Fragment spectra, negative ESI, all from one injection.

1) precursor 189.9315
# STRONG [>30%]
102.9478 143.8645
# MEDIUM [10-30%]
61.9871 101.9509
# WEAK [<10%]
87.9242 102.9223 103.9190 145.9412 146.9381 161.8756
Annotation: Likely inorganic or metal-containing ion. Estimated probability 0.80. The spectrum may be mixed. Observed at 5.2 min. Collision energy 30.

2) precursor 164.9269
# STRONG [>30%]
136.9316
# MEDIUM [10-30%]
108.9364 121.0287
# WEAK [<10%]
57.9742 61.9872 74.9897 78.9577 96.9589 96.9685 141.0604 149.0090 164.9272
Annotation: Likely inorganic or metal-containing ion. Estimated probability 0.80. Observed at 5.2 min. Collision energy 30.

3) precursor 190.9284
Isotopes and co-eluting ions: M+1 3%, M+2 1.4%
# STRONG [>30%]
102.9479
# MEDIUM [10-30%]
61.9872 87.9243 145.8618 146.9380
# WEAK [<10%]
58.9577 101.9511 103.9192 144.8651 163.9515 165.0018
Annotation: Likely inorganic or metal-containing ion. Estimated probability 0.80. Observed at 5.2 min. Collision energy 30.

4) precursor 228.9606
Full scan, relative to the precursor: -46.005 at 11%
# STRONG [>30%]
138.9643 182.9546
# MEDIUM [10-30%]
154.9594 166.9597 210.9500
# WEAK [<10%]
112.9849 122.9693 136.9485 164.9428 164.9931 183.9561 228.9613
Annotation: Likely inorganic or metal-containing ion. Estimated probability 0.80. Observed at 5.2 min. Collision energy 30.

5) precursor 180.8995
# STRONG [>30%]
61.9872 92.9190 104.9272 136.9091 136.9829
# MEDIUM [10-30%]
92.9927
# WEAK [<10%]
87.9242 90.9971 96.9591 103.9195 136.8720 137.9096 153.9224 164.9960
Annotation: Likely inorganic or metal-containing ion. Estimated probability 0.80. The spectrum may be mixed. Observed at 5.2 min. Collision energy 30.

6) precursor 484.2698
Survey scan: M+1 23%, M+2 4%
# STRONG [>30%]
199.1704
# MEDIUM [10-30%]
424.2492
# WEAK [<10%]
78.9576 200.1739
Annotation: Likely the lipid LPC 12:0 (C20H42NO7P, [M+HCOO]-). Estimated probability 0.86. Observed at 5.2 min. Collision energy 30.
Annotated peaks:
  424.2492 C19H39NO7P- (loss of C2H4O2)
  199.1704 C12H23O2-

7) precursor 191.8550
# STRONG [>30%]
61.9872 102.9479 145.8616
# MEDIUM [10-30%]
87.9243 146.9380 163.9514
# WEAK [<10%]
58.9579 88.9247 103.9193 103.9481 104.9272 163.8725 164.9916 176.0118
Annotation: Likely inorganic or metal-containing ion. Estimated probability 0.80. The spectrum may be mixed. Observed at 5.2 min. Collision energy 30.

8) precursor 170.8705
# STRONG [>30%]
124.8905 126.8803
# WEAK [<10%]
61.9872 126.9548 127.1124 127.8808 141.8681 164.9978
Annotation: Likely inorganic or metal-containing ion. Estimated probability 0.80. The spectrum may be mixed. Observed at 5.3 min. Collision energy 30.

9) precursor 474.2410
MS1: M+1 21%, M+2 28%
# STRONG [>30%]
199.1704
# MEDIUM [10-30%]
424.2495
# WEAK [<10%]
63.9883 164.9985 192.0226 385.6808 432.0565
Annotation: Tentative formulas, best first: C26H37NO5P- (score 0.17, explains 81%). Observed at 5.3 min. Collision energy 30.

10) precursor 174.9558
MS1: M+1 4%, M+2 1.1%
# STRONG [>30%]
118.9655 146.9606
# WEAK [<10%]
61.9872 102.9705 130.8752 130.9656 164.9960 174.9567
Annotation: Likely inorganic or metal-containing ion. Estimated probability 0.80. Observed at 5.3 min. Collision energy 30.

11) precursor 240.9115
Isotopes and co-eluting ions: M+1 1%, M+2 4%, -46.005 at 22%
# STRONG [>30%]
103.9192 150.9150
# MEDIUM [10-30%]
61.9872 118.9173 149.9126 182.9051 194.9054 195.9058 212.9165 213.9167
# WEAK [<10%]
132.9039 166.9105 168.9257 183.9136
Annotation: Likely inorganic or metal-containing ion. Estimated probability 0.80. Observed at 5.3 min. Collision energy 30.

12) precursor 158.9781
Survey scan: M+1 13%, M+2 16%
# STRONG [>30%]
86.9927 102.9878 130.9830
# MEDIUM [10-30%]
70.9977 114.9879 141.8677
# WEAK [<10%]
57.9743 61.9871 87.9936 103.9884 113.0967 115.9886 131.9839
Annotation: Mass differences fit CO to 130.9830, CO2 to 114.9879. Observed at 5.3 min. Collision energy 30.

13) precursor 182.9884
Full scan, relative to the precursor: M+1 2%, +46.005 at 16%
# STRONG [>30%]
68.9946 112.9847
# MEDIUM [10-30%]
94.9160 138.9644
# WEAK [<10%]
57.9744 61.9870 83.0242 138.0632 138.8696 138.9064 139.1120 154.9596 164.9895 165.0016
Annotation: Likely inorganic or metal-containing ion. Estimated probability 0.80. Observed at 5.3 min. Collision energy 30.

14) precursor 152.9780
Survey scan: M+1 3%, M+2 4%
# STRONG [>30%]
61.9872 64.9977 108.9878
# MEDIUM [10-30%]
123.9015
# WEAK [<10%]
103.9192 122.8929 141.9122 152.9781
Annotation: Likely inorganic or metal-containing ion. Estimated probability 0.80. Observed at 5.3 min. Collision energy 30.

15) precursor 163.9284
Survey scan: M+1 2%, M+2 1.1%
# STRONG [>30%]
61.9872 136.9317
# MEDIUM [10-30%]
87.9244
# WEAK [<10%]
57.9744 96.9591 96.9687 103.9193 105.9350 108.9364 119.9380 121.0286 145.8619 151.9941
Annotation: Likely inorganic or metal-containing ion. Estimated probability 0.80. Observed at 5.3 min. Collision energy 30.

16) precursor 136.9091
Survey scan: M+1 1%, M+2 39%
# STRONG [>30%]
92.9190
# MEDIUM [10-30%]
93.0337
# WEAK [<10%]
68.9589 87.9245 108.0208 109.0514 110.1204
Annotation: Mass differences fit CO2 to 92.9190. Observed at 5.3 min. Collision energy 30.

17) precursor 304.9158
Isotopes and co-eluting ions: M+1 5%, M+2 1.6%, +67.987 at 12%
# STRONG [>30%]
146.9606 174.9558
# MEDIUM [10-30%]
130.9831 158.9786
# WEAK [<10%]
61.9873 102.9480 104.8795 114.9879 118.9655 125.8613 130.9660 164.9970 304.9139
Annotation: Likely inorganic or metal-containing ion. Estimated probability 0.80. Observed at 5.3 min. Collision energy 30.

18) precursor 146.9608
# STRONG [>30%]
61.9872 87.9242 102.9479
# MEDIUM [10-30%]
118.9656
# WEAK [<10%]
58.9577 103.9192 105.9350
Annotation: Likely inorganic or metal-containing ion. Estimated probability 0.80. The spectrum may be mixed. Observed at 5.3 min. Collision energy 30.

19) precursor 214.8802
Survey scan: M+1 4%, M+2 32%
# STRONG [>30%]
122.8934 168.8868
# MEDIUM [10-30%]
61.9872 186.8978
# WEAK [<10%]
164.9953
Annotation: Likely inorganic or metal-containing ion. Estimated probability 0.80. Observed at 5.3 min. Collision energy 30.

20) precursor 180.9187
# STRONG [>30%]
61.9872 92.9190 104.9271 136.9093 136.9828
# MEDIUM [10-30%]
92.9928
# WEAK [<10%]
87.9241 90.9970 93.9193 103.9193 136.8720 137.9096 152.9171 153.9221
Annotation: Likely inorganic or metal-containing ion. Estimated probability 0.80. The spectrum may be mixed. Observed at 5.3 min. Collision energy 30.

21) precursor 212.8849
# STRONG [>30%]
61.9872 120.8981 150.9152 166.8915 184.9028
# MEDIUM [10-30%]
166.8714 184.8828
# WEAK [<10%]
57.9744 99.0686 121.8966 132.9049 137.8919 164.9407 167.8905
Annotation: Likely inorganic or metal-containing ion. Estimated probability 0.80. Observed at 5.3 min. Collision energy 30.

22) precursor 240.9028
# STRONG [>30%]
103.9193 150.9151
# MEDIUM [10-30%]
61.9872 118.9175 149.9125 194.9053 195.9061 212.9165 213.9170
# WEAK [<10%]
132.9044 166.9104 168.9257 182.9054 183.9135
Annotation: Likely inorganic or metal-containing ion. Estimated probability 0.80. The spectrum may be mixed. Observed at 5.3 min. Collision energy 30.

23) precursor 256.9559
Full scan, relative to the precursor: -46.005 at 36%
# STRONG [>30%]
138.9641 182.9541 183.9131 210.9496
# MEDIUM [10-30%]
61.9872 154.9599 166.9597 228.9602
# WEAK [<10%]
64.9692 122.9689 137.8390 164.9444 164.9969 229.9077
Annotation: Likely inorganic or metal-containing ion. Estimated probability 0.80. Observed at 5.3 min. Collision energy 30.

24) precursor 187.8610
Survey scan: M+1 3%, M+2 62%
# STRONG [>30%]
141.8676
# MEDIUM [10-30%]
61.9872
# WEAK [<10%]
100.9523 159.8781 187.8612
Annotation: Likely inorganic or metal-containing ion. Estimated probability 0.80. Observed at 5.3 min. Collision energy 30.

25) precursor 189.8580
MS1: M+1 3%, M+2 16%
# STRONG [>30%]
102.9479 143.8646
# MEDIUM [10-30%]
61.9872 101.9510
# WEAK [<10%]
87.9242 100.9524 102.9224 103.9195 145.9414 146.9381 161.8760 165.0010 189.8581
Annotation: Likely inorganic or metal-containing ion. Estimated probability 0.80. Observed at 5.3 min. Collision energy 30.

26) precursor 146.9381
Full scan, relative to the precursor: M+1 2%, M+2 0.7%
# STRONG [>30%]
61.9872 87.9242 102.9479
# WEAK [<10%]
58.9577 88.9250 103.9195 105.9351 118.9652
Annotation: Likely inorganic or metal-containing ion. Estimated probability 0.80. Observed at 5.3 min. Collision energy 30.

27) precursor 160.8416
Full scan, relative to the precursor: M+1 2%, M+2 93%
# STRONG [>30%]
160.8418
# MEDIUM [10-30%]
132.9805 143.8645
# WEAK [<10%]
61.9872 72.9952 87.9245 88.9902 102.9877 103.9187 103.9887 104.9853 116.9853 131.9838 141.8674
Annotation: Likely inorganic or metal-containing ion. Estimated probability 0.80. Observed at 5.3 min. Collision energy 30.

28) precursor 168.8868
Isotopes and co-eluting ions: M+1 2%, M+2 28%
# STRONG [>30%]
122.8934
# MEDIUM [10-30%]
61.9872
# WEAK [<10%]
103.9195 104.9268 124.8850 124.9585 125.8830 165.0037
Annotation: Likely inorganic or metal-containing ion. Estimated probability 0.80. Observed at 5.3 min. Collision energy 30.

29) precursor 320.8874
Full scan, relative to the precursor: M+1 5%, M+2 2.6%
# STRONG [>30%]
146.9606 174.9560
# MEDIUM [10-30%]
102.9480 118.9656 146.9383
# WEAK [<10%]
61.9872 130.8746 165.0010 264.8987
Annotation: Likely inorganic or metal-containing ion. Estimated probability 0.80. Observed at 5.3 min. Collision energy 30.

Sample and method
Organism or sample type: Homo sapiens
Instrument: Thermo Q Exactive Orbitrap
Time: 24 h
Method: negative mode, reversed phase
Material: cultured cells
Strain: 5637 bladder cancer cell line
Sample metadata: sample source: T24 cells; treatment: Hypoxia plus glucose restriction
Dataset: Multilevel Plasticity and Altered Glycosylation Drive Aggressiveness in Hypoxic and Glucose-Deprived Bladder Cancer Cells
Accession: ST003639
